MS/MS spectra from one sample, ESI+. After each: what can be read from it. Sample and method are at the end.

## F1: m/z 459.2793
89.0590   1.000 "C4H9O2+"
133.0852   0.913 "C6H13O3+"
177.1115   0.140 "C8H17O4+"
107.0695   0.087 "C4H11O3+"
87.0434   0.066 "C4H7O2+"
ID: Likely decaethylene glycol, OCCOCCOCCOCCOCCOCCOCCOCCOCCOCCO (C20H42O11, [M+H]+). Confidence 0.71. Eluted at 3.7 min.
Ranked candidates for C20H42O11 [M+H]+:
- decaethylene glycol, OCCOCCOCCOCCOCCOCCOCCOCCOCCOCCO, p=71%
- other, p=29%

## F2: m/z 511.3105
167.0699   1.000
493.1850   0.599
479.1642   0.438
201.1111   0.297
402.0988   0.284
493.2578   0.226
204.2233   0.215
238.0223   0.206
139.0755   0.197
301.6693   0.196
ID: Tentative composition C24H47O11+. This scan alone may not settle the call. Eluted at 4.5 min.

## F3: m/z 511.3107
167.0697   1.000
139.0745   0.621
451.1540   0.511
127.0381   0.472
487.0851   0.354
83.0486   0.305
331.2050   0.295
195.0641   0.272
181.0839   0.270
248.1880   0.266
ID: Fragments with one fitting formula: 167.0697 C9H11O3+, 127.0381 C6H7O3+, 83.0486 C5H7O+. No confident formula. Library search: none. Eluted at 5.0 min.

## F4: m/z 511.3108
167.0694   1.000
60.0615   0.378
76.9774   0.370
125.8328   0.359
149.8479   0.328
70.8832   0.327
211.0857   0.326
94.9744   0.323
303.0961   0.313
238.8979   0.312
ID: Tentative composition C24H47O11+. This scan alone may not settle the call. Eluted at 4.5 min.

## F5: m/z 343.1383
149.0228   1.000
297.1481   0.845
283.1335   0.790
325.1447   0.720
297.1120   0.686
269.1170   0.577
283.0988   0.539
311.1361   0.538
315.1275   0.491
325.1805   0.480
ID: Tentative composition C16H23O8+. Another ion of the same compound would help confirm this. Eluted at 4.3 min.

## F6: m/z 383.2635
133.0853   1.000 "C6H13O3+"
115.0748   0.919 "C6H11O2+"
75.0435   0.792 "C3H7O2+"
59.0487   0.633 "C3H7O+"
117.0904   0.410 "C6H13O2+"
173.1169   0.374 "C9H17O3+"
57.0332   0.340 "C3H5O+"
134.0887   0.333
73.0278   0.329 "C3H5O2+"
113.0589   0.296 "C6H9O2+"
ID: [M+H]+ of C18H38O8; a weak lead is CC(O)COC(C)COCC(COCC(C)OC(C)CO)OCC(C)O or something close to it. Likely class: Organooxygen compounds. Confidence 0.50. Eluted at 4.8 min.

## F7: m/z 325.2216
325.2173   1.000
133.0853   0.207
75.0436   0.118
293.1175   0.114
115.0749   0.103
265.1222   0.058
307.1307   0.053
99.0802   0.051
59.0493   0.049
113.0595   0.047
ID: Fragments with one fitting formula: 133.0853 C6H13O3+, 115.0749 C6H11O2+, 113.0595 C6H9O2+, 99.0802 C6H11O+, 75.0436 C3H7O2+, 59.0493 C3H7O+. Possible markers: 133.0853 (polyethylene glycol unit). No confident formula. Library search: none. Eluted at 4.1 min.

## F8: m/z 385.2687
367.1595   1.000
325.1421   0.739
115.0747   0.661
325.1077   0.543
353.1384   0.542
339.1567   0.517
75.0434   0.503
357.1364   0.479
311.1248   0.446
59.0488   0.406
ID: Fragments with one fitting formula: 115.0747 C6H11O2+, 75.0434 C3H7O2+, 59.0488 C3H7O+. No confident formula. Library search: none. Eluted at 4.7 min.

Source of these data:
Source given for the study: environmental samples
MS platform: LTQ Orbitrap Elite
Study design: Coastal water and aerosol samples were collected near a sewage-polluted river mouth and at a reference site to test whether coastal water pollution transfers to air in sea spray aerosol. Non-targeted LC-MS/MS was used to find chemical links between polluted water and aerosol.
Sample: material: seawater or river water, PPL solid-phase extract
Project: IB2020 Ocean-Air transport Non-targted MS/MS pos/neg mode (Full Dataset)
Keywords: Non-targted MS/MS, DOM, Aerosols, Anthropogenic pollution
